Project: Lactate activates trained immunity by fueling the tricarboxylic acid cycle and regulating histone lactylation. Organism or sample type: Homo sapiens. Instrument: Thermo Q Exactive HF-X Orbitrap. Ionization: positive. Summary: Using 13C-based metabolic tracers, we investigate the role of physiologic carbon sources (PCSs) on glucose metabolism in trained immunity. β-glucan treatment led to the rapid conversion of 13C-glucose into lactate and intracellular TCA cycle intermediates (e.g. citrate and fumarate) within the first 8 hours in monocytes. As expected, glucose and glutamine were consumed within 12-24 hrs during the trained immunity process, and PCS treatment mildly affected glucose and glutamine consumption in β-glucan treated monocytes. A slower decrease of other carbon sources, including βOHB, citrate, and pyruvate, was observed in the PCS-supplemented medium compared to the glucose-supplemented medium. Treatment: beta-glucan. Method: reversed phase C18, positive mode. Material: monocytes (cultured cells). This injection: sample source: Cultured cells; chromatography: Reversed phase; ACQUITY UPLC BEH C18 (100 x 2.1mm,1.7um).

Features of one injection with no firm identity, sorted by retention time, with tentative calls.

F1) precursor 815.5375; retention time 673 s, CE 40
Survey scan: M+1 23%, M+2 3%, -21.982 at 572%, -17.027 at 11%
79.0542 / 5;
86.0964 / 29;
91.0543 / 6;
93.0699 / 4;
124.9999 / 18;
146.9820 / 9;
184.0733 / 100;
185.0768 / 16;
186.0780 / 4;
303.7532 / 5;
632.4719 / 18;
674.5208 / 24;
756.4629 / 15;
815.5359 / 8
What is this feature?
Mass differences fit C3H9N to 756.4629, C2H8NO4P to 674.5208. Low-mass fragments fit 91.0543 C7H7+, 86.0964 C5H12N+. No formula scored well. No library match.

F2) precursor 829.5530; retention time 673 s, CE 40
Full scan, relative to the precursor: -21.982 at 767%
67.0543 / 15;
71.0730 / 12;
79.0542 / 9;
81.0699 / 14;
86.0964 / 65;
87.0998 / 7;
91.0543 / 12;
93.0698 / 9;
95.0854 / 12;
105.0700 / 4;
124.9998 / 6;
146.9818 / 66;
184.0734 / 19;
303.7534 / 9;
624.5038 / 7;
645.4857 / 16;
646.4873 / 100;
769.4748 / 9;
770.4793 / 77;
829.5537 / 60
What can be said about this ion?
Probably PC 38:6, C46H80NO8P, as [M+Na]+. The selected precursor is its M+1 isotope peak. Confidence 0.79.

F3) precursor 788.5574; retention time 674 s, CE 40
60.0809 / 5 C3H10N+;
86.0964 / 26 C5H12N+;
124.9998 / 23;
184.0733 / 100;
185.0770 / 5;
603.5331 / 5;
647.5020 / 9
Identity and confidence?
Tentative composition C44H80NNaO7P+. Class: Glycerophospholipids. Confidence 0.89. The spectrum may be mixed.

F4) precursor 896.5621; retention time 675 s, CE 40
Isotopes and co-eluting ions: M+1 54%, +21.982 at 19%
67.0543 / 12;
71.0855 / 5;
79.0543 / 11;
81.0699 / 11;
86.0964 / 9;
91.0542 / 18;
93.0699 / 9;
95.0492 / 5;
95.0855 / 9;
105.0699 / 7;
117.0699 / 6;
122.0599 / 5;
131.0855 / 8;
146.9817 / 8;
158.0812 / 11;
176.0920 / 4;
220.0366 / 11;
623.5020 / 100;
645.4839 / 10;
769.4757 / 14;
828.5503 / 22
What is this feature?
Low-mass fragments fit 158.0812 C7H12NO3+, 131.0855 C10H11+, 117.0699 C9H9+, 105.0699 C8H9+, 95.0855 C7H11+, 95.0492 C6H7O+, 93.0699 C7H9+, 91.0542 C7H7+, 86.0964 C5H12N+, 81.0699 C6H9+, 79.0543 C6H7+, 71.0855 C5H11+, 67.0543 C5H7+. Possible markers: 91.0542 (benzyl or tropylium). No formula scored well. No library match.

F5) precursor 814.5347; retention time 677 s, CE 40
86.0964 / 23 C5H12N+;
124.9998 / 19;
184.0733 / 100;
185.0768 / 8
Identity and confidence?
Tentative composition C45H78NNaO8P+. Confidence 0.67. The spectrum may be mixed.

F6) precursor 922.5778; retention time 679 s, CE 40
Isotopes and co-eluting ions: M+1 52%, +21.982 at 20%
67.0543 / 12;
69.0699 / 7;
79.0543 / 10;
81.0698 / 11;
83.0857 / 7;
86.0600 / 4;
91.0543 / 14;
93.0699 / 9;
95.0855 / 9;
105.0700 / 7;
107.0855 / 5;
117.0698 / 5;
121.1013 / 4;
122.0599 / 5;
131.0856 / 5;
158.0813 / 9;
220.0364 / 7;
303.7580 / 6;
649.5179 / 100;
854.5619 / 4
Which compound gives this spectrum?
Low-mass fragments fit 158.0813 C7H12NO3+, 131.0856 C10H11+, 117.0698 C9H9+, 107.0855 C8H11+, 105.0700 C8H9+, 95.0855 C7H11+, 93.0699 C7H9+, 91.0543 C7H7+, 83.0857 C6H11+, 81.0698 C6H9+, 79.0543 C6H7+, 69.0699 C5H9+, 67.0543 C5H7+. No formula scored well. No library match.

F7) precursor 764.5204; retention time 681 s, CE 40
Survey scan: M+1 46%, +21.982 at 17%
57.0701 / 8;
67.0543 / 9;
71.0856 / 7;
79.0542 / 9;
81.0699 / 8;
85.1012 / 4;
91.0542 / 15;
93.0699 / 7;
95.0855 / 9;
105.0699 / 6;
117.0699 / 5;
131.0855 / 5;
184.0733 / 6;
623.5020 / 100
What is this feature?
Ion formula C43H75NO8P+; adduct and structure open.

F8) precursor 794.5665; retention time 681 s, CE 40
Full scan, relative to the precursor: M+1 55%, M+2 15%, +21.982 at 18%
86.0964 / 22 C5H12N+;
124.9998 / 17;
184.0733 / 100
Identity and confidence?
Tentative composition C45H81NO8P+. Confidence 0.62.

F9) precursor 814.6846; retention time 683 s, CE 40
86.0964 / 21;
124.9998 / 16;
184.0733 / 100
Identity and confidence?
[M+H]+ of SM 42:2;O2, C47H93N2O6P. The selected precursor is its M+1 isotope peak. Confidence 0.93. The spectrum may be mixed.

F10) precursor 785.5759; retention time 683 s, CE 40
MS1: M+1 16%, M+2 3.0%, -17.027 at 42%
57.0700 / 4 C4H9+;
67.0542 / 6 C5H7+;
86.0965 / 31 C5H12N+;
87.0997 / 8;
120.9662 / 17;
124.9997 / 18;
164.0082 / 20;
184.0733 / 100;
185.0768 / 30;
186.0774 / 22;
303.7443 / 10;
303.7646 / 5;
645.4852 / 34 C36H70O7P+;
743.4583 / 23;
785.5737 / 5 C43H82N2O8P+ (precursor)
What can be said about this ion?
Tentative composition C43H82N2O8P+.

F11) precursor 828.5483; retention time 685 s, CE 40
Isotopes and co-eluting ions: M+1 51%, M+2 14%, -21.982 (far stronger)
71.0730 / 5;
86.0964 / 30 C5H12N+;
91.0542 / 7 C7H7+;
146.9818 / 29 C2H5NaO4P+;
623.5020 / 6;
645.4839 / 100;
769.4756 / 72 C43H71NaO8P+ loss of C3H9N;
828.5498 / 46 C46H80NNaO8P+ (precursor)
Identity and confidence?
Ion C46H80NNaO8P+, likely [M+Na]+ of C46H80NO8P; structure open. Confidence 0.85.

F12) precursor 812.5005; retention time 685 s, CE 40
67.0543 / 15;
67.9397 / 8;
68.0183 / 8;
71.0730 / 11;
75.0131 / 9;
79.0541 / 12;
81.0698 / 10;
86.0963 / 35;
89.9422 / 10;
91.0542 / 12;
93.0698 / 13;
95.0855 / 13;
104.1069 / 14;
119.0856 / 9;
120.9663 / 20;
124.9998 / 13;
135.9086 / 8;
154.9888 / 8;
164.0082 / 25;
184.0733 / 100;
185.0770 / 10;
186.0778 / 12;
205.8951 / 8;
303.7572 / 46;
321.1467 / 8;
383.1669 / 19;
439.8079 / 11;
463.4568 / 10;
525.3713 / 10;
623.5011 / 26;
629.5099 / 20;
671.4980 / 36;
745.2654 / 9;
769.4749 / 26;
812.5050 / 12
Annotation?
Low-mass fragments fit 119.0856 C9H11+, 104.1069 C5H14NO+, 95.0855 C7H11+, 93.0698 C7H9+, 91.0542 C7H7+, 86.0963 C5H12N+, 81.0698 C6H9+, 79.0541 C6H7+, 67.0543 C5H7+. No formula scored well. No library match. The spectrum may be mixed.

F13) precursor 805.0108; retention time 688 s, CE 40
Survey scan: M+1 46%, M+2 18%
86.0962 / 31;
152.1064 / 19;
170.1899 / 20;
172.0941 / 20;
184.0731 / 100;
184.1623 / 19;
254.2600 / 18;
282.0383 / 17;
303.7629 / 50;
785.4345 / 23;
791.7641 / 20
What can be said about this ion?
Low-mass fragments fit 170.1899 C11H24N+, 86.0962 C5H12N+. No formula scored well. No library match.

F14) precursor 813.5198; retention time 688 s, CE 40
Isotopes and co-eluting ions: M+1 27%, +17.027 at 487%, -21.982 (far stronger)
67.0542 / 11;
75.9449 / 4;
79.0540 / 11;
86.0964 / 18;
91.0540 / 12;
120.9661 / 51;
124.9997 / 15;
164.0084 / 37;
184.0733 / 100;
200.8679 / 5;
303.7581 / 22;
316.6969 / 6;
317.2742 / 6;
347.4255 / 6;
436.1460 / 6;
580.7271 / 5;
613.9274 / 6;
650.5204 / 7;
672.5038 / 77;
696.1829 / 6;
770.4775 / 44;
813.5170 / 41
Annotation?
Tentative composition C45H76NNaO8P+. Class: Glycerophospholipids. The selected precursor is its M+1 isotope peak. Confidence 0.72.

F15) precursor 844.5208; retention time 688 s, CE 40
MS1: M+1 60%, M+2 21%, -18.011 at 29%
86.0963 / 55 C5H12N+;
162.9557 / 33 C2H5KO4P+;
219.0215 / 27;
262.0998 / 23;
303.7498 / 100;
344.2942 / 24 C23H38NO+;
383.1658 / 57 C26H23O3+;
511.2969 / 26;
785.4482 / 71 C43H71KO8P+ loss of C3H9N
Annotation?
Tentative composition C46H80KNO8P+. Another ion of the same compound would help confirm this. Confidence 0.72.

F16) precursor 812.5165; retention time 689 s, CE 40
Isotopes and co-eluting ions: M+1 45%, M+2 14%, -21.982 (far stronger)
67.0543 / 12 C5H7+;
69.0699 / 7 C5H9+;
79.0542 / 14 C6H7+;
81.0699 / 12 C6H9+;
83.0855 / 6 C6H11+;
86.0963 / 7 C5H12N+;
91.0542 / 15 C7H7+;
93.0699 / 9 C7H9+;
95.0854 / 8 C7H11+;
105.0697 / 7 C8H9+;
107.0854 / 6 C8H11+;
117.0699 / 5 C9H9+;
119.0854 / 4 C9H11+;
120.9661 / 59;
129.0699 / 4 C10H9+;
131.0853 / 5 C10H11+;
164.0083 / 51 C2H8NNaO4P+;
184.0731 / 10;
303.7512 / 11;
629.5044 / 4;
649.5170 / 9;
671.5001 / 100 C43H68NaO4+;
689.5095 / 5;
769.4759 / 60 C43H71NaO8P+ loss of C2H5N;
812.5155 / 45 C45H76NNaO8P+ (precursor)
What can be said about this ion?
Tentative composition C45H76NNaO8P+. Confidence 0.74.
